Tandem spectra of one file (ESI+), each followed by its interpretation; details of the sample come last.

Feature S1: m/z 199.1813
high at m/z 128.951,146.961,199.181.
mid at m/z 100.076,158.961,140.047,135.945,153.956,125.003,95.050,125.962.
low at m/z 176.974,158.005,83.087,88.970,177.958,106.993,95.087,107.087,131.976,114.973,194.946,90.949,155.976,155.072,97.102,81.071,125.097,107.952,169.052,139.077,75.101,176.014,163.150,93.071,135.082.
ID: Ion formula probably C11H23N2O+. This spectrum alone may not be enough to confirm it. Much of the strong signal is not assigned to this ion. Observed at 3.0 min.

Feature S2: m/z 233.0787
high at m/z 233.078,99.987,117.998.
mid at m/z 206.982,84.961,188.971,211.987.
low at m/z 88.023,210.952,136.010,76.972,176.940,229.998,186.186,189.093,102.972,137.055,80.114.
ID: Composition C11H14NaO4+; not identified further. Another ion of the same compound would help confirm this. Much of the strong signal is not assigned to this ion. Observed at 3.0 min.

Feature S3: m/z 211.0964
high at m/z 149.060 [C9H9O2+ loss of C2H6O2],105.034 [C7H5O+ loss of C4H10O3].
low at m/z 99.044 [C5H7O2+ loss of C6H8O2],150.063,153.093,95.051,107.087,167.072,109.066 [C7H9O+ loss of C4H6O3],106.038,93.071,105.071 [C8H9+ loss of C3H6O4],95.087,133.102,81.071,99.988,135.118,211.097 [C11H15O4+ precursor],206.981,83.087,123.118,192.104,83.023,109.102,91.055,117.999,135.081,151.113,165.094,88.077,84.961,168.079,151.040,88.954,193.125,121.102.
ID: [M+H]+ of C11H14O4; a weak lead is 2-(2-Hydroxyethoxy)ethyl benzoate, O=C(OCCOCCO)c1ccccc1 or something close to it. Observed at 3.0 min.
Candidates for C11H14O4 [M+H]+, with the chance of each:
- 0.42 2-(2-Hydroxyethoxy)ethyl benzoate, O=C(OCCOCCO)c1ccccc1
- 0.58 none of these

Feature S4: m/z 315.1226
high at m/z 149.060 [C9H9O2+ loss of C9H10O3].
mid at m/z 105.034 [C7H5O+].
low at m/z 150.063.
ID: [M+H]+ of C18H18O5; probably Diethylene glycol dibenzoate, O=C(OCCOCCOC(=O)c1ccccc1)c1ccccc1 or a near isomer. Observed at 3.0 min.
Candidates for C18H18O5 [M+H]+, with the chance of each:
- 0.42 Diethylene glycol dibenzoate, O=C(OCCOCCOC(=O)c1ccccc1)c1ccccc1
- 0.58 none of these

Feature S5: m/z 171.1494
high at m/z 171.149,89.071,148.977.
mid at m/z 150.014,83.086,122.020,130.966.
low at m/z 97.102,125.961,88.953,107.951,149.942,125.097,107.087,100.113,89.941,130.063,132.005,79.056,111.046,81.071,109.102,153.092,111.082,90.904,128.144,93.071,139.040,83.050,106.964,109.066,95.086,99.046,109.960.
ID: Ion C9H19N2O+, likely [M+H]+ of C9H18N2O; structure open. Observed at 3.0 min.

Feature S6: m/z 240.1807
high at m/z 195.123 [C8H19O5+ loss of C2H7N],89.060 [C4H9O2+ loss of C6H17NO3].
mid at m/z 133.087,200.071,99.045,163.077,194.945.
low at m/z 181.051,95.087 [C7H11+ loss of C3H15NO5],217.961,205.124,123.082,105.035,223.135,107.087,196.128,134.091,137.097 [C9H13O+ loss of CH13NO4],141.093,97.066 [C6H9O+ loss of C4H17NO4],105.071,95.050 [C6H7O+ loss of C4H19NO4],84.961,137.178,183.103.
ID: Ion formula probably C10H26NO5+. This spectrum alone may not be enough to confirm it. Observed at 3.0 min.
Candidates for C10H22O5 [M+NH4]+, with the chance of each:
- 0.36 3,6,9,12-Tetraoxatetradecan-1-ol, CCOCCOCCOCCOCCO
- 0.64 none of these

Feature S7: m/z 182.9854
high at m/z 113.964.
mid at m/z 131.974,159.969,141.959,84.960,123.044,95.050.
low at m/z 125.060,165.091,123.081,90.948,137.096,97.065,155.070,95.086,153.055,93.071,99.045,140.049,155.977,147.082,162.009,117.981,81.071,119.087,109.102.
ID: Reads as iron adduct ion (FeC5H7N2O2+). A better scan would help confirm this. Observed at 3.1 min.

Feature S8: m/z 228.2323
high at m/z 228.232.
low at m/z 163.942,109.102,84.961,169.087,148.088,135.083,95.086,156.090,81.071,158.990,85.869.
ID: Ion formula probably C14H30NO+. Observed at 3.1 min.

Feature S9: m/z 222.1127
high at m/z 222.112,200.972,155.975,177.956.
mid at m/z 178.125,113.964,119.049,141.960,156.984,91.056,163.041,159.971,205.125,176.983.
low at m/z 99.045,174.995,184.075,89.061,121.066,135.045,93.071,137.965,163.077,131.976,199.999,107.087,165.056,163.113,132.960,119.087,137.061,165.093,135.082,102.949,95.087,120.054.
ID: Composition C12H16NO3+; not identified further. A better scan would help confirm this. Much of the strong signal is not assigned to this ion. Observed at 3.1 min.

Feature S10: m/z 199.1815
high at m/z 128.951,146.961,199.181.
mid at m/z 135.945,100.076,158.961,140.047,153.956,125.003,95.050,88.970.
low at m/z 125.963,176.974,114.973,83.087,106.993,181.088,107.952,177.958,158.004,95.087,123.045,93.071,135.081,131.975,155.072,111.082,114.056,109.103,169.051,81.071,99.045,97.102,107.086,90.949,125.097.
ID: Ion formula probably C11H23N2O+. This spectrum alone may not be enough to confirm it. Much of the strong signal is not assigned to this ion. Observed at 3.1 min.

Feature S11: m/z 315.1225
high at m/z 149.060 [C9H9O2+ loss of C9H10O3].
mid at m/z 105.034 [C7H5O+].
low at m/z 150.063.
ID: [M+H]+ of C18H18O5; probably Diethylene glycol dibenzoate, O=C(OCCOCCOC(=O)c1ccccc1)c1ccccc1 or a near isomer. Observed at 3.1 min.
Candidates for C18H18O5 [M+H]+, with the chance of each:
- 0.42 Diethylene glycol dibenzoate, O=C(OCCOCCOC(=O)c1ccccc1)c1ccccc1
- 0.58 none of these

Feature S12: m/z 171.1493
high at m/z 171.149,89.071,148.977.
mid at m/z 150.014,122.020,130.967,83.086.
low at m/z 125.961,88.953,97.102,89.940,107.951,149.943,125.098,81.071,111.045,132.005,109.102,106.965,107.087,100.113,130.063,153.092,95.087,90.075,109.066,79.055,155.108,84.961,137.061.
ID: Composition C9H19N2O+; not identified further. A better scan would help confirm this. Observed at 3.1 min.

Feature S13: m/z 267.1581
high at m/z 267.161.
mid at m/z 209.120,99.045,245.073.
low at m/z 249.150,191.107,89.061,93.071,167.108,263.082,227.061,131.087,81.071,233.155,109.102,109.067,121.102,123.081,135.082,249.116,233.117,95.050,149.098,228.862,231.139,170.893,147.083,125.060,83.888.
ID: Composition C15H23O4+; not identified further. A better scan would help confirm this. Observed at 3.1 min.

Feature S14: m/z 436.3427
high at m/z 149.023 [C8H5O3+].
low at m/z 167.034 [C8H7O4+],150.028,416.326,278.309.
ID: Ion C26H46NO4+, likely [M+NH4]+ of C26H42O4; structure open. Likely class: Benzene and substituted derivatives. Observed at 3.2 min.
Candidates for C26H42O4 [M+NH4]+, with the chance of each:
- 0.10 Dinonyl phthalate, CCCCCCCCCOC(=O)c1ccccc1C(=O)OCCCCCCCCC
- 0.03 dinonan-2-yl benzene-1,3-dicarboxylate, CCCCCCCC(C)OC(=O)c1cccc(C(=O)OC(C)CCCCCCC)c1
- 0.03 Di(2,6-dimethyl-4-heptyl) phthalate, CC(C)CC(CC(C)C)OC(=O)c1ccccc1C(=O)OC(CC(C)C)CC(C)C
- 0.84 none of these

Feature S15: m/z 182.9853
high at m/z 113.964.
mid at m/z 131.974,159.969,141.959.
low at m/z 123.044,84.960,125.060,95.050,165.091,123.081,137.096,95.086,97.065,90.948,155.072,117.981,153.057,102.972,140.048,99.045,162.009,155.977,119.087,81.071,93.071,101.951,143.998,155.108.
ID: Likely inorganic or metal-containing ion. Observed at 3.2 min.

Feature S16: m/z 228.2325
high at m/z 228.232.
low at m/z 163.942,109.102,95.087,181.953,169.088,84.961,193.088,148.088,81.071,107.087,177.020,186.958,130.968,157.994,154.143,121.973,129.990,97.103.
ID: Ion formula probably C14H30NO+. Observed at 3.2 min.

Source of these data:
Organism: Homo sapiens
MS platform: Q Exactive
Preparation in this study: Skin swabs extracted and analysed by untargeted LC-MS/MS on a Q Exactive.
Sample: material: skin swab
Project: MS Person Group 2
